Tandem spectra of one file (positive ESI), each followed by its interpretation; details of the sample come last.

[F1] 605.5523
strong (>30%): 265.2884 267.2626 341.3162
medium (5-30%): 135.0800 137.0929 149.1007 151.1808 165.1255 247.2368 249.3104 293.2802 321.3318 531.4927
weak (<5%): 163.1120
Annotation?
Tentative composition C39H73O4+. It comes off at 1466 s.

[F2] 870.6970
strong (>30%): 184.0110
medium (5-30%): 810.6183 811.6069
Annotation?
Tentative composition C50H97NO8P+. This scan alone may not settle the call. Some main peaks are unassigned, so the spectrum may be mixed. It comes off at 1466 s.

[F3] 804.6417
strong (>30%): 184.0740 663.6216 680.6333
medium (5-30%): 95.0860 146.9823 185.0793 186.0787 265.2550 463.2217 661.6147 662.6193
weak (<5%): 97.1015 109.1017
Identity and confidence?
Precursor loses C2H8NO4P to 663.6216. Fragments with one fitting formula: 95.0860 C7H11+. It comes off at 1470 s.

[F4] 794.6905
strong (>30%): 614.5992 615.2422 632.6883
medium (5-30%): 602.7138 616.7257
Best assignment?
The ion is C48H92NO7+. This scan alone may not settle the call. It comes off at 1474 s.

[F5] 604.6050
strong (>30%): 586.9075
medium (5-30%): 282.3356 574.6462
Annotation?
The ion is C40H78NO2+. This scan alone may not settle the call. Some main peaks are unassigned, so the spectrum may be mixed. It comes off at 1477 s.

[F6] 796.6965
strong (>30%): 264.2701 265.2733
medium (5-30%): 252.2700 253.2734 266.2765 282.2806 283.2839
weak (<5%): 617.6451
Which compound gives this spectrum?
Tentatively the lipid HexCer 42:1;O2 (C48H93NO8, [M+H-H2O]+). The selected precursor is its M+2 isotope peak. Confidence 0.55. It comes off at 1477 s.

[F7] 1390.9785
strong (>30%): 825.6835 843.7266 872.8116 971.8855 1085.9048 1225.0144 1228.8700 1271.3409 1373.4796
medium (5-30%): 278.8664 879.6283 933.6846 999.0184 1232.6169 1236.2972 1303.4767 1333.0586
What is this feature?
Tentative composition C75H142NO17P2+. Confidence 0.50. It comes off at 1480 s.
Peak assignments: 1228.8700: C68H126O14P2+•; 1225.0144: C72H139NO11P+; 1085.9048: C64H127O8P2+; 933.6846: C51H98O12P+; 879.6283: C47H93O10P2+

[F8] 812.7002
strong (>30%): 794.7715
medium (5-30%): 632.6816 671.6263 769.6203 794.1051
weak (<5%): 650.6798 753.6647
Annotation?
Tentative composition C48H94NO8+. This scan alone may not settle the call. Some main peaks are unassigned, so the spectrum may be mixed. It comes off at 1481 s.

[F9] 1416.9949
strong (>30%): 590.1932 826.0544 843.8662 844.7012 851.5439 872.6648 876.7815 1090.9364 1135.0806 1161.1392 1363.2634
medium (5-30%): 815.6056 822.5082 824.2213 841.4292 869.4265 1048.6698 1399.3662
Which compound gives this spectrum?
Tentative composition C77H144NO17P2+. This scan alone may not settle the call. Some main peaks are unassigned, so the spectrum may be mixed. It comes off at 1482 s.

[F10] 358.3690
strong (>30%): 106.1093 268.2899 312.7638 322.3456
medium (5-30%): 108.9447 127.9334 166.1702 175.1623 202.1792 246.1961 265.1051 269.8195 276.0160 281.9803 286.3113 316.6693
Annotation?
Tentative composition C22H48NO2+. It comes off at 1484 s.

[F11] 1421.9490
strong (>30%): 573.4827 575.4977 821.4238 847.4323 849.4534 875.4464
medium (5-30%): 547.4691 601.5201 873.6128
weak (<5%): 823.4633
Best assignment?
Tentative composition C77H140NaO17P2+. Another ion of the same compound would help confirm this. Some main peaks are unassigned, so the spectrum may be mixed. It comes off at 1487 s.

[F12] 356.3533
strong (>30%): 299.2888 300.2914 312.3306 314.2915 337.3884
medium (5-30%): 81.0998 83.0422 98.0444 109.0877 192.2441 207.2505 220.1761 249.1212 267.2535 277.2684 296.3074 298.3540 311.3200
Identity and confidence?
Tentative composition C22H46NO2+. Some main peaks are unassigned, so the spectrum may be mixed. It comes off at 1488 s.

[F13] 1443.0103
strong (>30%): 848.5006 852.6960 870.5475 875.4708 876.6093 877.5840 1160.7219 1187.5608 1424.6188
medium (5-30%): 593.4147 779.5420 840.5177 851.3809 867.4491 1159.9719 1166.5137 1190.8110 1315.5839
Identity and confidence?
Tentative composition C79H146NO17P2+. Some main peaks are unassigned, so the spectrum may be mixed. It comes off at 1488 s.

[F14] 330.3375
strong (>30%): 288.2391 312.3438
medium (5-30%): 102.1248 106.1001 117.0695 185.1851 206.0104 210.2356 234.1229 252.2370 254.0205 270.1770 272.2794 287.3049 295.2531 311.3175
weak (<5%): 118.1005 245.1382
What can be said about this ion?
Tentative composition C20H44NO2+. Some main peaks are unassigned, so the spectrum may be mixed. It comes off at 1490 s.

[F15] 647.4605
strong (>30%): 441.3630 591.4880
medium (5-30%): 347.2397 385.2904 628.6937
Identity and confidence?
The ion is C42H64O3P+. This scan alone may not settle the call. It comes off at 1491 s.

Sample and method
Organism or sample type: Homo sapiens
Mass spectrometer: LTQ Orbitrap Velos
Sample: strain: HEK293T; material: cells; treatment: viral protein orf6 plasmid; time: 48 h
Data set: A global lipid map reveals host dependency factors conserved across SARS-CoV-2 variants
